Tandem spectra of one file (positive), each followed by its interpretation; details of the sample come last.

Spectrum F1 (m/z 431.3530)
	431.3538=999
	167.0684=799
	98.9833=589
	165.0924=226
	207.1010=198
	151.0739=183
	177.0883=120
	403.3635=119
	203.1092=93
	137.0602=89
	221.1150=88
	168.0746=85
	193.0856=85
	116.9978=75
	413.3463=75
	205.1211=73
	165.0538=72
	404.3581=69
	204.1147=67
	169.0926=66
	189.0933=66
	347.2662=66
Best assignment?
Not annotated. Eluted at 8.2 min.

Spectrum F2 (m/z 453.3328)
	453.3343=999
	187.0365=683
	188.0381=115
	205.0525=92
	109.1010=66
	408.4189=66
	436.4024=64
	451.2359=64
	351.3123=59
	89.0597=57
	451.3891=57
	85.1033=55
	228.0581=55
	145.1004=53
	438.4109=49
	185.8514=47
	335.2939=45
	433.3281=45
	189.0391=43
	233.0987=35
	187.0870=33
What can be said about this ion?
No confident match or formula. Eluted at 8.2 min.

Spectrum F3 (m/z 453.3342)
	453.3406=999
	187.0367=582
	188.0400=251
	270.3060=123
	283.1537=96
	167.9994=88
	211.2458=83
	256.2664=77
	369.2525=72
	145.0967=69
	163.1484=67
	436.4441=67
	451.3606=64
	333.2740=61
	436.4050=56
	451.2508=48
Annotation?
Unknown. Eluted at 8.2 min.

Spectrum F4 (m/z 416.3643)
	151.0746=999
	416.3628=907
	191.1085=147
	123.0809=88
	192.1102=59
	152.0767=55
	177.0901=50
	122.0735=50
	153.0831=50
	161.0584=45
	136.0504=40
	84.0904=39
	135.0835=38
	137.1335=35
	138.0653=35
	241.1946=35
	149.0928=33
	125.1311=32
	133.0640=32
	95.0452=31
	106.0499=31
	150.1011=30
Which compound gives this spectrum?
Formula candidates: C26H46N3O+ (49% of fragment height). Eluted at 8.3 min.

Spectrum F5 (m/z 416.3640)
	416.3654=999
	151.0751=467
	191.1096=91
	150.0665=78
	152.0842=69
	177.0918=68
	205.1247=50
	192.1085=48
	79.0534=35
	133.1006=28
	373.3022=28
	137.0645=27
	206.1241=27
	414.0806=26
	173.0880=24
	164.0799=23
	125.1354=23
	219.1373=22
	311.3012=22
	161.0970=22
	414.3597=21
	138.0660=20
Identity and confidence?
Unknown. Eluted at 8.3 min.

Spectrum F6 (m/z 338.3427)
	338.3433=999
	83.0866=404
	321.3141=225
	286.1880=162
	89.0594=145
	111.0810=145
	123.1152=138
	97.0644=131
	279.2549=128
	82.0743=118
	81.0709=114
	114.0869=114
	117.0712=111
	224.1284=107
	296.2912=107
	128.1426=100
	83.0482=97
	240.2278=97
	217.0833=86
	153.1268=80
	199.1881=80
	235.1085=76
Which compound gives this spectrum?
Composition C22H44NO+; not identified further. A better scan would help confirm this. Eluted at 8.4 min.

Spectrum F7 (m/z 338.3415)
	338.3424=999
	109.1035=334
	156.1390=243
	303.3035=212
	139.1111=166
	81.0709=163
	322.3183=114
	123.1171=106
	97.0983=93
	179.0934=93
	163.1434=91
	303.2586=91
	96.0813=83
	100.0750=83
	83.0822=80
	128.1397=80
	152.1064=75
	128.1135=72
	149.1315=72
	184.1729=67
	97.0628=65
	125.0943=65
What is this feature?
Composition C22H44NO+; not identified further. Eluted at 8.4 min.

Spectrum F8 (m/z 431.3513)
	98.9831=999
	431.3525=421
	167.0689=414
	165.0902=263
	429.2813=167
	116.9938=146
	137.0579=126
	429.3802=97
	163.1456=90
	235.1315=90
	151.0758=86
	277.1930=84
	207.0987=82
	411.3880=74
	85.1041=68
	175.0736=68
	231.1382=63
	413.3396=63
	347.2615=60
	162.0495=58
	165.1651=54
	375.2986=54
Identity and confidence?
Tentative composition C28H47O3+. Some main peaks are unassigned, so the spectrum may be mixed. Eluted at 8.5 min.

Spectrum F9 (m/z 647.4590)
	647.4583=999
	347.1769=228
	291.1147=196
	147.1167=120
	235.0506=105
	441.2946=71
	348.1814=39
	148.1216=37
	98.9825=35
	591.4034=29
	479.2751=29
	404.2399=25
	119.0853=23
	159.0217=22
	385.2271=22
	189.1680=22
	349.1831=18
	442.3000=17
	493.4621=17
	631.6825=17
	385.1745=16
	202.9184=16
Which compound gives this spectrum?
[M+H]+ of C42H63O3P; best candidate, uncertain: Irgafos 168, CC(C)(C)c1ccc(OP(Oc2ccc(C(C)(C)C)cc2C(C)(C)C)Oc2ccc(C(C)(C)C)cc2C(C)(C)C)c(C(C)(C)C)c1. Class: Benzene and substituted derivatives. Eluted at 8.6 min.
Peaks:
  119.0853: C9H11+
  147.1167: C11H15+
  235.0506: C12H12O3P+
  647.4583: C42H64O3P+ precursor
Ranked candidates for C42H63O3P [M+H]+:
  Irgafos 168, CC(C)(C)c1ccc(OP(Oc2ccc(C(C)(C)C)cc2C(C)(C)C)Oc2ccc(C(C)(C)C)cc2C(C)(C)C)c(C(C)(C)C)c1 65%
  tris[2-tert-butyl-4-(2-methylpropyl)phenyl] phosphite, CC(C)Cc1ccc(OP(Oc2ccc(CC(C)C)cc2C(C)(C)C)Oc2ccc(CC(C)C)cc2C(C)(C)C)c(C(C)(C)C)c1 3%
  other 32%

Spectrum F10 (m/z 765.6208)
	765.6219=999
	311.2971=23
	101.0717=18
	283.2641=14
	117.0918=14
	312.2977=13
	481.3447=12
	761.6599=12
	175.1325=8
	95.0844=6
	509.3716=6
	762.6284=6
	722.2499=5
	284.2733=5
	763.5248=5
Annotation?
Unassigned. Eluted at 8.6 min.

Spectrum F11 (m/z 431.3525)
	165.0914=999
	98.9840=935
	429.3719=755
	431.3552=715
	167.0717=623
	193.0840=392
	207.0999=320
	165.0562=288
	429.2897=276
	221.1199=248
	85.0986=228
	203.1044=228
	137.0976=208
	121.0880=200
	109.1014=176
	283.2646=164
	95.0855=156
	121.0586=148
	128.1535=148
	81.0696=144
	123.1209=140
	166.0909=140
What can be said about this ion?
Unknown. Eluted at 8.7 min.

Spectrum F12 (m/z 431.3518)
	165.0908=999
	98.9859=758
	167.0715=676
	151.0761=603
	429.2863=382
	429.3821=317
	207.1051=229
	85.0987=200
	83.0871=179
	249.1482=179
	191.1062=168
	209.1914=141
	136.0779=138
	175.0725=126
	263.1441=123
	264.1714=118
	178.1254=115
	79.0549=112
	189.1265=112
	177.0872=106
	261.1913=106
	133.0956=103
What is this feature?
No confident match or formula. Eluted at 8.7 min.

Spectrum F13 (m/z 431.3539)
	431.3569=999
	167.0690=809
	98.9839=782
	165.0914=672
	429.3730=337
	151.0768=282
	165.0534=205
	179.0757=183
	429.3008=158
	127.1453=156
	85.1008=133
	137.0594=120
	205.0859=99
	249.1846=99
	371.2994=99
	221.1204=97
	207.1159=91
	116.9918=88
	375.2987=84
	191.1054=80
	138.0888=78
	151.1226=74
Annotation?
No annotation. Eluted at 8.7 min.

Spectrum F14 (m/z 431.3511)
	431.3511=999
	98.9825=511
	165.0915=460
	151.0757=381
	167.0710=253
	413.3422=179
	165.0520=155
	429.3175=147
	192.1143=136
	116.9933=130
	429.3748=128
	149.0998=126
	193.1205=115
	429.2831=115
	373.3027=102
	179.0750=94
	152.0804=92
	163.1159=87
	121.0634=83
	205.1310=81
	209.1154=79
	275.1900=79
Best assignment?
Tentative composition C28H47O3+. Eluted at 8.7 min.

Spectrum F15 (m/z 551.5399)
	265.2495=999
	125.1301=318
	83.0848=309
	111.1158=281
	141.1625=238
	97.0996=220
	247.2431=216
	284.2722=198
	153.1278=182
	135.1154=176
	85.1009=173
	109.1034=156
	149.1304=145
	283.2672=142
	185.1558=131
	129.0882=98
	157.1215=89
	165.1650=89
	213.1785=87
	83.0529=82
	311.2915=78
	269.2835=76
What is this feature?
Tentative composition C36H71O3+. Eluted at 8.8 min.

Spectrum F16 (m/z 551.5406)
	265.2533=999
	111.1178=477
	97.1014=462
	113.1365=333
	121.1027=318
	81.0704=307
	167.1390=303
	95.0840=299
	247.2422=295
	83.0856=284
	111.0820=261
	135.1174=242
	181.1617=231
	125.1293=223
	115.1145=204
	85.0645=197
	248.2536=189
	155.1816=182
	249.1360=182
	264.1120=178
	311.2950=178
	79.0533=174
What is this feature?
Tentative composition C36H71O3+. A better scan would help confirm this. Eluted at 8.8 min.

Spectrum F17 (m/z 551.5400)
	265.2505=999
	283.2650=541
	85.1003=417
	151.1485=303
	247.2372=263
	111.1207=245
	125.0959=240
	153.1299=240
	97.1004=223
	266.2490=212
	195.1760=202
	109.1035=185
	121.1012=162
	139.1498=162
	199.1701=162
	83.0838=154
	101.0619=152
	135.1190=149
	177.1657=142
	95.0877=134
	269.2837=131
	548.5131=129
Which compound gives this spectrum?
Composition C36H71O3+; not identified further. Eluted at 8.9 min.

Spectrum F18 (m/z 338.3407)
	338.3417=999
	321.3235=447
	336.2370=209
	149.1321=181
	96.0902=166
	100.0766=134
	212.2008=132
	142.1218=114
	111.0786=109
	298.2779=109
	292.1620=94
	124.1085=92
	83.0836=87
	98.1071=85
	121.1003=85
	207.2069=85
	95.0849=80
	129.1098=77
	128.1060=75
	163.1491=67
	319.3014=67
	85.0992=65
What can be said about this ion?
Tentative composition C22H44NO+. A better scan would help confirm this. Eluted at 8.9 min.

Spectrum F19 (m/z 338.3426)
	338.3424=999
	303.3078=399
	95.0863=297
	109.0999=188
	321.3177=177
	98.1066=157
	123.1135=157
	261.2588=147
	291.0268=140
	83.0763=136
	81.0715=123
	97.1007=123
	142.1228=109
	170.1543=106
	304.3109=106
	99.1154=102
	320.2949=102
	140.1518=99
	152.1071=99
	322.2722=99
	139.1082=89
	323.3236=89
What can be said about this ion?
Tentative composition C22H44NO+. Eluted at 8.9 min.

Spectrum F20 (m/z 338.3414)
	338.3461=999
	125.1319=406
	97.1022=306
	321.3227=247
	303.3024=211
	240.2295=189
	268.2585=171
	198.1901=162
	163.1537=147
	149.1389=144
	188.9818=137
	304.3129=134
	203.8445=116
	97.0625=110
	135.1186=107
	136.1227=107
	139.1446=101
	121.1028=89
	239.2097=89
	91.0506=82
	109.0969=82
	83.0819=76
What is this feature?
Losses from the precursor: H2O + NH3 to 303.3024. Eluted at 9.0 min.

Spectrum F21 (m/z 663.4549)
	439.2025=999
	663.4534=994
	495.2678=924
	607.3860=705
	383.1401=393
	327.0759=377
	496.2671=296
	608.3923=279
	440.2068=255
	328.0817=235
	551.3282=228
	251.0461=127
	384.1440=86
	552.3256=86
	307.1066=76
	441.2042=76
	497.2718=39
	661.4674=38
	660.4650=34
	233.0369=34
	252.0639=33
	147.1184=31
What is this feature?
[M+H]+ of C42H63O4P, probably Tris(2,4-di-tert-butylphenyl)phosphate, CC(C)(C)c1ccc(OP(=O)(Oc2ccc(C(C)(C)C)cc2C(C)(C)C)Oc2ccc(C(C)(C)C)cc2C(C)(C)C)c(C(C)(C)C)c1. Class: Organic phosphoric acids and derivatives. Eluted at 9.2 min.
Peaks:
  251.0461: C12H12O4P+
  327.0759: C18H16O4P+
  383.1401: C22H24O4P+
  439.2025: C26H32O4P+
  495.2678: C30H40O4P+
  551.3282: C34H48O4P+
  607.3860: C38H56O4P+
  663.4534: C42H64O4P+ precursor
Ranked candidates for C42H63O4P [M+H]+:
  Tris(2,4-di-tert-butylphenyl)phosphate, CC(C)(C)c1ccc(OP(=O)(Oc2ccc(C(C)(C)C)cc2C(C)(C)C)Oc2ccc(C(C)(C)C)cc2C(C)(C)C)c(C(C)(C)C)c1 81%
  other 19%

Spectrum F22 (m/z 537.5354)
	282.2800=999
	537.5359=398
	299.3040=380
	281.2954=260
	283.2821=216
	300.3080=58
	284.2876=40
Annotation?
Tentatively N-[2-(hexadecanoylamino)ethyl]hexadecanamide, CCCCCCCCCCCCCCCC(=O)NCCNC(=O)CCCCCCCCCCCCCCC or a related isomer (C34H68N2O2, [M+H]+). Class: Fatty Acyls. Eluted at 9.2 min.
Peaks:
  281.2954: C18H37N2+
  282.2800: C18H36NO+
  299.3040: C18H39N2O+
  537.5359: C34H69N2O2+ precursor
Ranked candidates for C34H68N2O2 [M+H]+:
  N-[2-(hexadecanoylamino)ethyl]hexadecanamide, CCCCCCCCCCCCCCCC(=O)NCCNC(=O)CCCCCCCCCCCCCCC 68%
  other 32%

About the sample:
Sample origin: Homo sapiens
Instrument: maXis
This injection: method: maXis QTOF LC-MS
Project: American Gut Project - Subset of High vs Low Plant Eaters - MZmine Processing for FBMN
